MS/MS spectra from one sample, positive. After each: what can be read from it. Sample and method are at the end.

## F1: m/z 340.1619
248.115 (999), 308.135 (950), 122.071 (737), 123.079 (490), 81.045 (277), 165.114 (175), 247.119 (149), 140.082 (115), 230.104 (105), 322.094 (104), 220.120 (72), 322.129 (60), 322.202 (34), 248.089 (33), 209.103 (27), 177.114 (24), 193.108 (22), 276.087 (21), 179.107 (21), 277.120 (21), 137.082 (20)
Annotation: Tentative composition C14H22N5O5+. Estimated probability 0.53. Eluted at 2.3 min.
Fragment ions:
- 81.045 C4H5N2+
- 122.071 C6H8N3+
- 123.079 C6H9N3+•
- 140.082 C6H10N3O+
- 165.114 C8H13N4+
- 220.120 C10H14N5O+
- 230.104 C11H12N5O+
- 247.119 C12H15N4O2+ (loss of C2H7NO3)
- 248.115 C11H14N5O2+ (loss of C3H8O3)
- 308.135 C13H18N5O4+ (loss of CH4O)

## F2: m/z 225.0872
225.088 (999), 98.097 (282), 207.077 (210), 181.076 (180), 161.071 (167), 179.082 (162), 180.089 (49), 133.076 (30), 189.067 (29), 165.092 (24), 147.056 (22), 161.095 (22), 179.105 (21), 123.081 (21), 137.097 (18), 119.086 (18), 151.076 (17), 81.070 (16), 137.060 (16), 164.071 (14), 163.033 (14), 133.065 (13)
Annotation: Likely formula C10H12N2O4 ([M+H]+, ion C10H13N2O4+). Estimated probability 0.90. Eluted at 3.0 min.
Fragment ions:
- 81.070 C6H9+
- 119.086 C9H11+
- 123.081 C8H11O+
- 133.065 C9H9O+ (loss of CH4N2O3)
- 133.076 C8H9N2+ (loss of C2H4O4)
- 137.060 C8H9O2+ (loss of C2H4N2O2)
- 137.097 C9H13O+ (loss of CN2O3)
- 147.056 C8H7N2O+ (loss of C2H6O3)
- 151.076 C9H11O2+ (loss of CH2N2O2)
- 161.071 C9H9N2O+ (loss of CH2O2 + H2O)
- 164.071 C9H10NO2+ (loss of CH3NO2)
- 179.082 C9H11N2O2+ (loss of CH2O2)
- 180.089 C9H12N2O2+•
- 189.067 C10H9N2O2+ (loss of 2 H2O)
- 207.077 C10H11N2O3+ (loss of H2O)
- 225.088 C10H13N2O4+ precursor

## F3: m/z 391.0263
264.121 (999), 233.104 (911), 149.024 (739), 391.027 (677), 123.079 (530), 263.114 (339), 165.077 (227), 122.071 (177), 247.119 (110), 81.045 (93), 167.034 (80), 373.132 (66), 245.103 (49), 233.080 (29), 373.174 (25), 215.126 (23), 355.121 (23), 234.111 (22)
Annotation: Fragments with one fitting formula: 122.071 C6H8N3+, 81.045 C4H5N2+. Eluted at 3.7 min.

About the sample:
Sample origin: Pseudo-nitzschia subpacifica
Instrument: Q-Exactive
Run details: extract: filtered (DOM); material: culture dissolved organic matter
Study: Pseudonitzschia Metabolomes
Tags: Pseudonitzschia, DOM, Non-targted metabolomics
MassIVE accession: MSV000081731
